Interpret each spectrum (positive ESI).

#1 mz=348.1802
* 348.1806 : 12 = precursor
* 288.1149 : 2
* 181.0867 : 38 = C10H13O3+
* 172.1313 : 3
* 166.0777 : 2
* 163.0757 : 64 = C10H11O2+
* 145.0652 : 10 = C10H9O+
* 135.0827 : 2
* 133.0645 : 25 = C9H9O+
* 121.0711 : 2
* 107.0497 : 100 = C7H7O+
* 105.0692 : 6 = C8H9+
* 98.9848 : 2
* 93.0694 : 2
* 77.0391 : 3
* 57.0364 : 2
Best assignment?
[M+NH4]+ of C19H22O5; best candidate, uncertain: OCC(O)COc1ccc(Cc2ccc(OCC3CO3)cc2)cc1. (p = 0.61). Retention time: 4.6 min.
Chance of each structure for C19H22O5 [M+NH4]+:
  OCC(O)COc1ccc(Cc2ccc(OCC3CO3)cc2)cc1 (0.61)
  none of these (0.39)

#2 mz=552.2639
* 552.2715 : 21 = precursor
* 535.2399 : 21 = C24H39O13+ loss of NH3
* 449.1883 : 63 = C19H31NO11+•
* 363.1606 : 17
* 345.1606 : 33
* 327.1545 : 5
* 277.1232 : 12 = C19H17O2+
* 259.1117 : 55 = C19H15O+
* 241.1120 : 35
* 241.1009 : 9 = C19H13+
* 173.0795 : 41
* 155.0707 : 100 = C8H11O3+
* 105.0548 : 3
* 69.0341 : 68 = C4H5O+
What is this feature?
Composition C24H42NO13+; not identified further. This scan alone may not settle the call. (p = 0.97). Retention time: 4.6 min.

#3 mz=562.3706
* 562.3677 : 100 = precursor
* 534.3793 : 11 = C27H48N7O4+ loss of CO
* 509.2603 : 4
* 477.2864 : 9
* 463.3004 : 5 = C23H39N6O4+ loss of C5H9NO
* 449.2846 : 17 = C22H37N6O4+
* 421.2811 : 9 = C22H37N4O4+
* 350.2169 : 11
* 349.1891 : 6
* 332.2087 : 10 = C17H26N5O2+
* 277.2003 : 6
* 237.1288 : 4 = C17H17O+
* 223.1548 : 8
* 213.1583 : 4
* 209.1364 : 3
* 185.1625 : 6
* 178.1328 : 4
* 110.0717 : 10 = C5H8N3+
Annotation?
Tentative composition C28H48N7O5+. (p = 0.71). Retention time: 4.7 min.
Chance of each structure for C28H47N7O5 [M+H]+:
  CCC(C)C1NC(=O)C(C(C)C)NC(=O)C(Cc2cnc[nH]2)NC(=O)C(C(C)C)NC(=O)C(CC(C)C)NC1=O (in silico) (0.10)
  CCC(C)C1NC(=O)C(Cc2cnc[nH]2)NC(=O)C(CC(C)C)NC(=O)C(C)(C)NC(=O)C(CC(C)C)NC1=O (in silico) (0.03)
  none of these (0.87)

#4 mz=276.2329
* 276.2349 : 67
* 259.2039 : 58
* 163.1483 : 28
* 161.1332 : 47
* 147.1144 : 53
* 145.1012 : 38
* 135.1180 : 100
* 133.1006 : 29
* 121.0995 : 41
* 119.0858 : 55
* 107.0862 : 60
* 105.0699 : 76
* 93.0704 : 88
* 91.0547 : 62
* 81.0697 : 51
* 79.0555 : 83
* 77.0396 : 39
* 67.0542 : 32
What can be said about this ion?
Fragments with one fitting formula: 163.1483 C12H19+, 161.1332 C12H17+, 145.1012 C11H13+, 135.1180 C10H15+, 133.1006 C10H13+, 119.0858 C9H11+, 107.0862 C8H11+, 105.0699 C8H9+, 93.0704 C7H9+, 91.0547 C7H7+, 81.0697 C6H9+, 77.0396 C6H5+, 67.0542 C5H7+. Often a marker: 91.0547 (benzyl or tropylium); isomers are possible. Retention time: 4.7 min.

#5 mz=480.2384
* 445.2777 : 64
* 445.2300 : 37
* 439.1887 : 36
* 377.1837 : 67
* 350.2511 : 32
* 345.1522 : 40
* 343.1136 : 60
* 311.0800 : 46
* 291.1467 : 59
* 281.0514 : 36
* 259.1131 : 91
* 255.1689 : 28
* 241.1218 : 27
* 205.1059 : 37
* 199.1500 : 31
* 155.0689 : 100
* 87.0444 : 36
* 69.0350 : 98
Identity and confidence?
Fragments with one fitting formula: 87.0444 C4H7O2+. Retention time: 4.7 min.

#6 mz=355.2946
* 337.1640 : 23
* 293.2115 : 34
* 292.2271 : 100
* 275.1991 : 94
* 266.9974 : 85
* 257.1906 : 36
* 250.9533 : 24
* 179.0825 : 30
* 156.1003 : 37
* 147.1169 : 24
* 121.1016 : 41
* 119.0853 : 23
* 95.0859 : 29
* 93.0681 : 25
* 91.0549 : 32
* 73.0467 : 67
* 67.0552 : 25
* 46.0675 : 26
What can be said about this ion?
Fragments with one fitting formula: 147.1169 C11H15+, 121.1016 C9H13+, 119.0853 C9H11+, 95.0859 C7H11+, 91.0549 C7H7+, 67.0552 C5H7+. Often a marker: 91.0549 (benzyl or tropylium); isomers are possible. Retention time: 4.7 min.

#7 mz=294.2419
* 276.2288 : 44
* 259.2053 : 63 = C18H27O+ loss of H2O + NH3
* 159.1107 : 28
* 145.1014 : 52 = C11H13+
* 143.0818 : 31
* 135.1176 : 41 = C10H15+
* 133.1012 : 48 = C10H13+
* 121.1019 : 64 = C9H13+
* 119.0860 : 71 = C9H11+
* 117.0701 : 26 = C9H9+
* 107.0851 : 43 = C8H11+
* 105.0720 : 50
* 95.0859 : 66 = C7H11+
* 93.0701 : 90 = C7H9+
* 91.0558 : 100
* 79.0555 : 90
* 77.0387 : 30 = C6H5+
* 67.0545 : 26 = C5H7+
What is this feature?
Composition C18H32NO2+; not identified further. (p = 0.99). Retention time: 4.7 min.

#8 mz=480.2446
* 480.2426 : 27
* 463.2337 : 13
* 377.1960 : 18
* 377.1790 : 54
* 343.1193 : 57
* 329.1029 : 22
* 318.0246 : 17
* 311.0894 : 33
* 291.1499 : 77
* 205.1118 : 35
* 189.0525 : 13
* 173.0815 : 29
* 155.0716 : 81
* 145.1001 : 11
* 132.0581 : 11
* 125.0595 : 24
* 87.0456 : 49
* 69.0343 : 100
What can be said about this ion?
Composition C21H38NO11+; not identified further. This scan alone may not settle the call. Retention time: 4.7 min.

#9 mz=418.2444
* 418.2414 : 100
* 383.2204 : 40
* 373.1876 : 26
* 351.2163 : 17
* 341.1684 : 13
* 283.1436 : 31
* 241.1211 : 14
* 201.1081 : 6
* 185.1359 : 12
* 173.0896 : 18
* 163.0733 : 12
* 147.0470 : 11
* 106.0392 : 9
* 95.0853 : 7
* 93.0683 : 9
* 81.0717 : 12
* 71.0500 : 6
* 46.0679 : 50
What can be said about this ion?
Mass differences fit C2H7N to 373.1876. Fragments with one fitting formula: 95.0853 C7H11+, 71.0500 C4H7O+. Retention time: 4.7 min.

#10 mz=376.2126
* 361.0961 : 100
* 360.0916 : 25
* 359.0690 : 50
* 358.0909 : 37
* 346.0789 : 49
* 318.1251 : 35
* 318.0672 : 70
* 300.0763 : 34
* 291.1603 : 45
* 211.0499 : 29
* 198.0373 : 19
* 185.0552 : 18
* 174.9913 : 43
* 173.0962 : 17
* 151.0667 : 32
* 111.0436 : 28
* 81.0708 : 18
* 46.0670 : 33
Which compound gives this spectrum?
Fragments with one fitting formula: 81.0708 C6H9+. Retention time: 4.7 min.

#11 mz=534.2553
* 534.2604 : 25 = precursor
* 517.3196 : 2
* 517.2868 : 3
* 517.2253 : 100 = C24H37O12+ loss of NH3
* 499.3121 : 6
* 463.2989 : 6
* 457.3004 : 4
* 425.2663 : 8
* 357.1976 : 3
* 345.1521 : 10
* 323.1621 : 7
* 309.2262 : 6 = C15H33O6+
* 243.1461 : 6
* 179.1034 : 2
* 173.0817 : 50 = C8H13O4+
* 155.0695 : 22 = C8H11O3+
* 147.0463 : 3
* 111.0446 : 5 = C6H7O2+
Best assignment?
C24H40NO12+; most likely C24H36O12 as [M+NH4]+. No structure assigned. (p = 0.87). Retention time: 4.8 min.
Chance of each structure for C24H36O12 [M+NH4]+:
  O=C1CCCCC(=O)OCCOC(=O)CCCCC(=O)OCCOC(=O)CCCCC(=O)OCCO1 (in silico) (0.22)
  none of these (0.78)

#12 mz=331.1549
* 331.1584 : 11
* 268.2290 : 28
* 251.1983 : 15
* 230.8936 : 19
* 207.1025 : 27 = C12H15O3+
* 163.0752 : 20 = C10H11O2+
* 159.0780 : 13
* 147.0790 : 14
* 133.0650 : 100 = C9H9O+
* 131.0475 : 13
* 121.0646 : 11 = C8H9O+
* 119.0471 : 11
* 107.0497 : 52 = C7H7O+
* 105.0692 : 56 = C8H9+
* 98.9855 : 72
* 91.0554 : 29 = C7H7+
* 79.0563 : 11
* 77.0415 : 15
Annotation?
C19H23O5+; most likely C19H22O5 as [M+H]+. No structure assigned. (p = 0.82). Retention time: 4.8 min.

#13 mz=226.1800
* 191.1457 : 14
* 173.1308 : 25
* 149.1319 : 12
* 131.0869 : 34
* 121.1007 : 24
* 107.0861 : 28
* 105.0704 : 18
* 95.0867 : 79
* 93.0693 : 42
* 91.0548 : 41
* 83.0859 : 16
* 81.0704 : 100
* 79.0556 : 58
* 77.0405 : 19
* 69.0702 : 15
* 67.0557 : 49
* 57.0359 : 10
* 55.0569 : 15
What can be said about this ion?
Composition C13H24NO2+; not identified further. This scan alone may not settle the call. Retention time: 4.8 min.

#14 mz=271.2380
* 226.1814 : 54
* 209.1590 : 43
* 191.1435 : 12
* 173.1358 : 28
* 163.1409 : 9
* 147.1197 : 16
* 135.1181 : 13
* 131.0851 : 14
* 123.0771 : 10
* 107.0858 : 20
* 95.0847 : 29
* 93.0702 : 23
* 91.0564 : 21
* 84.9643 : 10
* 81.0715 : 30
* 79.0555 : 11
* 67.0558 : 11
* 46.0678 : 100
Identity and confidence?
Mass differences fit C2H7N to 226.1814. Fragments with one fitting formula: 107.0858 C8H11+, 93.0702 C7H9+. Retention time: 4.8 min.

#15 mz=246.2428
* 246.2429 : 100 = precursor
* 228.2303 : 10
* 202.2161 : 2 = C12H28NO+ loss of C2H4O
* 184.2071 : 2 = C12H26N+ loss of C2H6O2
* 130.8938 : 1
* 114.9654 : 1
* 106.0862 : 6
* 102.0905 : 4
* 88.0764 : 12
* 84.9618 : 1
* 72.9380 : 1
* 71.0880 : 1
* 70.0662 : 8
* 57.0711 : 2
* 44.0516 : 1
* 43.0571 : 3
* 42.0363 : 1
* 41.0434 : 1
Which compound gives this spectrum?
Composition C14H32NO2+; not identified further. This scan alone may not settle the call. (p = 0.98). Retention time: 4.8 min.

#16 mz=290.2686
* 290.2678 : 100 = precursor
* 272.2605 : 13 = C16H34NO2+ loss of H2O
* 228.2316 : 75 = C14H30NO+ loss of C2H6O2
* 202.9069 : 3
* 184.2012 : 2
* 121.0990 : 2
* 102.0893 : 9
* 95.0822 : 2
* 91.0508 : 2
* 88.0821 : 2
* 88.0734 : 4
* 84.9599 : 2
* 70.0654 : 9 = C4H8N+
* 58.0693 : 2
* 57.0695 : 4 = C4H9+
* 43.0567 : 3
* 41.0410 : 3
Annotation?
[M+H]+ of C16H35NO3; a weak lead is 2-[decyl-[2-(2-hydroxyethoxy)ethyl]amino]ethanol, CCCCCCCCCCN(CCO)CCOCCO or something close to it. Likely class: Organonitrogen compounds. This scan alone may not settle the call. (p = 0.59). Retention time: 4.9 min.
Chance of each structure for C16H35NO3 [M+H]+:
  2-[decyl-[2-(2-hydroxyethoxy)ethyl]amino]ethanol, CCCCCCCCCCN(CCO)CCOCCO (0.59)
  none of these (0.41)

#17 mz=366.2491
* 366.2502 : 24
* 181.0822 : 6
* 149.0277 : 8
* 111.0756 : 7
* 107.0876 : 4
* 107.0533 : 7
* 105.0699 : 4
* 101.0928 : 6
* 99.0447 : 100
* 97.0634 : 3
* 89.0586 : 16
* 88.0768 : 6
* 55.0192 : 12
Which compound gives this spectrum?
Fragments with one fitting formula: 99.0447 C5H7O2+, 88.0768 C4H10NO+. Tentative formulas, best first: C17H36NO7+ 0.22. Retention time: 4.9 min.

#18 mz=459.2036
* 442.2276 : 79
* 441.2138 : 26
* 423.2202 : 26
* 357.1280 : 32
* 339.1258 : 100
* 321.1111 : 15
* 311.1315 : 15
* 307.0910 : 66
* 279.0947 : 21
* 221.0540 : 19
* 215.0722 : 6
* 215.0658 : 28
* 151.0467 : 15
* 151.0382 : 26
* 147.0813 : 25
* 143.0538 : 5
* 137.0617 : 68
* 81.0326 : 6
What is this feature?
Tentative composition C25H31O8+. This ion alone may not settle the call. Retention time: 4.9 min.

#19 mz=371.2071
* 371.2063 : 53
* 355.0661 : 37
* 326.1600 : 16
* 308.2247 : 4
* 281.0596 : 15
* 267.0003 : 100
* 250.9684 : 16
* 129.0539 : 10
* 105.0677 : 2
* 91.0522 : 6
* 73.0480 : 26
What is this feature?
Reads as siloxane background ion. (p = 0.95). Retention time: 4.9 min.

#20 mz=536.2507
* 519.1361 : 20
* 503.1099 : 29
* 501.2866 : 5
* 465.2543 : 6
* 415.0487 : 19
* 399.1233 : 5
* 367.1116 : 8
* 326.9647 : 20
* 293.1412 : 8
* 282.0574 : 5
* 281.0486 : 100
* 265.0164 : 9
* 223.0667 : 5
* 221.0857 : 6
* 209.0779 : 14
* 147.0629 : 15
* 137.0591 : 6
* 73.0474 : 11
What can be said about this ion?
Reads as siloxane background ion. (p = 0.95). Retention time: 4.9 min.

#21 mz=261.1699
* 135.9388 : 8
* 99.0433 : 100 = C5H7O2+
* 97.9648 : 4
* 84.9587 : 13
* 56.9634 : 3
* 55.0183 : 24 = C3H3O+
What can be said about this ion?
C13H25O5+; most likely C13H24O5 as [M+H]+. No structure assigned. (p = 0.82). Retention time: 4.9 min.
Chance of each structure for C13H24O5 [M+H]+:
  2-[2-(2-butoxyethoxy)ethoxy]ethyl prop-2-enoate, C=CC(=O)OCCOCCOCCOCCCC (0.46)
  none of these (0.54)

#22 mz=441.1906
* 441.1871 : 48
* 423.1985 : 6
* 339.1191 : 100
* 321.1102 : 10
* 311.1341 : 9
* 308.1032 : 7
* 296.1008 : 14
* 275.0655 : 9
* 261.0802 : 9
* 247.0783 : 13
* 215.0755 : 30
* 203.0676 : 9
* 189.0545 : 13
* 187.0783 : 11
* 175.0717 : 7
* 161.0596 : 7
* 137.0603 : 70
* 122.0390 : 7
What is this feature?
Tentative composition C25H29O7+. This scan alone may not settle the call. Some main peaks are unassigned, so the spectrum may be mixed. Retention time: 4.9 min.

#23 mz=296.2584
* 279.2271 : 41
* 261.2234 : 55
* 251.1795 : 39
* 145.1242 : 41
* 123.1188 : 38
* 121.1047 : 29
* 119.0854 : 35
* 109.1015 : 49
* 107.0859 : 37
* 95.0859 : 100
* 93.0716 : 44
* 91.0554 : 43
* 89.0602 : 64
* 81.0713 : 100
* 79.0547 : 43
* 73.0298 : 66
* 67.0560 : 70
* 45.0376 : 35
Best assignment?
Composition C18H34NO2+; not identified further. This scan alone may not settle the call. Retention time: 4.9 min.

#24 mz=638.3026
* 638.3102 : 39
* 621.2949 : 13
* 621.2759 : 28 = C28H45O15+ loss of NH3
* 621.2507 : 17
* 603.2498 : 12
* 535.2390 : 42 = C24H39O13+
* 517.2258 : 34 = C24H37O12+
* 449.2101 : 17
* 431.1893 : 26 = C20H31O10+
* 363.1644 : 11 = C16H27O9+
* 345.1707 : 13 = C20H25O5+
* 345.1518 : 42 = C26H19N+•
* 277.1261 : 9
* 259.1178 : 47 = C12H19O6+
* 241.1042 : 27
* 173.0805 : 27 = C8H13O4+
* 155.0695 : 100 = C8H11O3+
* 69.0345 : 43 = C4H5O+
What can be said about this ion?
Composition C28H48NO15+; not identified further. This scan alone may not settle the call. (p = 0.96). Retention time: 5.0 min.

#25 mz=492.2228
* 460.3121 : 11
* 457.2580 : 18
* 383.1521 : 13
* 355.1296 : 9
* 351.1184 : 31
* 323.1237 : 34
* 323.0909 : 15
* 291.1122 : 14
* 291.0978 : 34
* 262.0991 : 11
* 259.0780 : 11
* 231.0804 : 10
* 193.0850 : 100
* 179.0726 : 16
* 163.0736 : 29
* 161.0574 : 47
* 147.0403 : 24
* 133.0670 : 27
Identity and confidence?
Tentative composition C25H34NO9+. This ion alone may not settle the call. Some main peaks are unassigned, so the spectrum may be mixed. Retention time: 5.0 min.

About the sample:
Source given for the study: unidentified soil organisms
MS platform: TripleTOF 5600
Material: soil
Method: positive mode, TripleTOF 5600
Study: Nitrogen deposition soil samples
Keywords: untargeted soil metabolomics
